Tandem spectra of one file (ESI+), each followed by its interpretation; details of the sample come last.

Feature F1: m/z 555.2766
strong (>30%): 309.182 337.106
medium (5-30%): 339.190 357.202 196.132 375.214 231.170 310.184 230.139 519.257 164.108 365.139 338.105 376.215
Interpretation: Best ion formula, uncertain: C23H43N2O13+. A better scan would help confirm this. Estimated probability 0.75. Retention time: 0.7 min.
Peaks: 164.108 C10H14NO+ | 196.132 C11H18NO2+ | 230.139 C11H20NO4+ | 231.170 C11H23N2O3+ | 337.106 C8H21N2O12+ | 338.105 C12H20NO10+ | 357.202 C17H29N2O6+ | 365.139 C10H25N2O12+ | 375.214 C17H31N2O7+ | 519.257 C23H39N2O11+

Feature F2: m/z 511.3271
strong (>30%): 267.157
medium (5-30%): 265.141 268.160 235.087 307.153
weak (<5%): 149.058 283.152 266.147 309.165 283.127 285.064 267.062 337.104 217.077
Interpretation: Best ion formula, uncertain: C26H48NaO8+. A better scan would help confirm this. Estimated probability 0.76. Retention time: 3.0 min.
Peaks: 307.153 C15H24NaO5+

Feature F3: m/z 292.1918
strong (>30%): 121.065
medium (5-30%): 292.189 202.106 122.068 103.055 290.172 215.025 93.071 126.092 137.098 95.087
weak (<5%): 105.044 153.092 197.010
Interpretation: Best ion formula, uncertain: C17H26NO3+. Estimated probability 0.74. Retention time: 3.1 min.
Peaks: 93.071 C7H9+ | 95.087 C7H11+ | 103.055 C8H7+ | 121.065 C8H9O+ | 126.092 C7H12NO+ | 137.098 C9H13O+ | 153.092 C9H13O2+ | 292.189 precursor

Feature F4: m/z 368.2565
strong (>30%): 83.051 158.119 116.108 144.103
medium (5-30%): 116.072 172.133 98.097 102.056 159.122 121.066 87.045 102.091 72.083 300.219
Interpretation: By mass alone: 158.119 C8H16NO2+, 116.072 C5H10NO2+, 102.056 C4H8NO2+, 98.097 C6H12N+, 87.045 C4H7O2+, 83.051 C5H7O+. Formula candidates: C24H34NO2+ 0.33; C19H34N3O4+ 0.10. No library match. Retention time: 3.5 min.

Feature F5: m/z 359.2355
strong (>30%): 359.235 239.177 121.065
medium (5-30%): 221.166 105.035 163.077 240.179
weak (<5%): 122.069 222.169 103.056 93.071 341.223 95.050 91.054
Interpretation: Best ion formula, uncertain: C21H31N2O3+. Estimated probability 0.66. Retention time: 3.7 min.
Peaks: 93.071 C7H9+ | 105.035 C7H5O+ | 121.065 C8H9O+ | 163.077 C10H11O2+ | 221.166 C13H21N2O+ | 239.177 C13H23N2O2+ | 341.223 C21H29N2O2+ | 359.235 precursor

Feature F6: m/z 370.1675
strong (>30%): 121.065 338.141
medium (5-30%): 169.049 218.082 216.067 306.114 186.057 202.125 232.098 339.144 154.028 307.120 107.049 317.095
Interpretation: Precursor loses CH4O to 338.141. Formula candidates: C21H24NO5+ 0.51. If C21H24NO5+: peaks explained: 338.141 C20H20NO4+, 306.114 C19H16NO3+, 232.098 C13H14NO3+, 218.082 C12H12NO3+, 216.067 C12H10NO3+, 202.125 C13H16NO+, 186.057 C11H8NO2+, 169.049 C8H9O4+, 121.065 C8H9O+, 107.049 C7H7O+. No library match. Retention time: 3.9 min.

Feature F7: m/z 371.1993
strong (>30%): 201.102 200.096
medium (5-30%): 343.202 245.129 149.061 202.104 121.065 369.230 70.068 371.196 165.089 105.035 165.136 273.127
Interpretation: Precursor loses CO to 343.202. No confident formula. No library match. Retention time: 4.1 min.

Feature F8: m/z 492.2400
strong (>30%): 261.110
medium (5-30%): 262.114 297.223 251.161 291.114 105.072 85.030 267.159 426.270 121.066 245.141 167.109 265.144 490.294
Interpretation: By mass alone: 85.030 C4H5O2+. No confident formula. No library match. Retention time: 4.3 min.

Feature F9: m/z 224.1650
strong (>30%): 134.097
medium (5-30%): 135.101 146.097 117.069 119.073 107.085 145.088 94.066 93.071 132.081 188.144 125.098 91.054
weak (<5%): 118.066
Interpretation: Composition C13H22NO2+; not identified further. A better scan would help confirm this. Estimated probability 0.94. Retention time: 4.4 min.
Peaks: 91.054 C7H7+ | 93.071 C7H9+ | 94.066 C6H8N+ | 107.085 C8H11+ | 117.069 C9H9+ | 118.066 C8H8N+ | 125.098 C8H13O+ | 134.097 C9H12N+ | 146.097 C10H12N+ | 188.144 C13H18N+

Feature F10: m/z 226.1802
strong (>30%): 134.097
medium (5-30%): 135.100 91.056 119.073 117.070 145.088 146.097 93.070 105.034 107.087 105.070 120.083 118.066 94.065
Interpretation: Best ion formula, uncertain: C13H24NO2+. This spectrum alone may not be enough to confirm it. Some main peaks are unassigned, so the spectrum may be mixed. Retention time: 4.5 min.

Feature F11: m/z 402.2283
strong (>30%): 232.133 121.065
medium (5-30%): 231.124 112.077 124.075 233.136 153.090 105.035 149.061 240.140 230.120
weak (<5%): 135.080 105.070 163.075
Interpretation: Formula candidates: C23H32NO5+ 0.58; C20H36NO5S+ 0.09. If C23H32NO5+: peaks explained: 240.140 C16H18NO+, 232.133 C14H18NO2+, 231.124 C11H19O5+, 230.120 C14H16NO2+, 153.090 C9H13O2+, 149.061 C9H9O2+, 135.080 C9H11O+, 124.075 C7H10NO+, 121.065 C8H9O+, 112.077 C6H10NO+, 105.070 C8H9+, 105.035 C7H5O+. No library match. Retention time: 4.6 min.

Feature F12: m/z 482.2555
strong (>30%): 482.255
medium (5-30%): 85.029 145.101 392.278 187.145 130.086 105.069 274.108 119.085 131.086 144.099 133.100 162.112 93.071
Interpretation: By mass alone: 93.071 C7H9+, 85.029 C4H5O2+. No confident formula. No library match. Retention time: 5.2 min.

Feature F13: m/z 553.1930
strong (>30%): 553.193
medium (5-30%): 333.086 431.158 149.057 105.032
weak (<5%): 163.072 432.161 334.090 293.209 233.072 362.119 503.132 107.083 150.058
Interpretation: Best ion formula, uncertain: C30H31O10+. The selected precursor is its M+2 isotope peak. Retention time: 6.7 min.

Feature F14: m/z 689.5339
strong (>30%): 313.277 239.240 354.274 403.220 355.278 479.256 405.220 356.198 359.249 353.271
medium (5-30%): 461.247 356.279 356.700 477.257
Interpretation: No confident formula. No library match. Retention time: 7.8 min.

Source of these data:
Species: Homo sapiens
MS platform: maXis
Preparation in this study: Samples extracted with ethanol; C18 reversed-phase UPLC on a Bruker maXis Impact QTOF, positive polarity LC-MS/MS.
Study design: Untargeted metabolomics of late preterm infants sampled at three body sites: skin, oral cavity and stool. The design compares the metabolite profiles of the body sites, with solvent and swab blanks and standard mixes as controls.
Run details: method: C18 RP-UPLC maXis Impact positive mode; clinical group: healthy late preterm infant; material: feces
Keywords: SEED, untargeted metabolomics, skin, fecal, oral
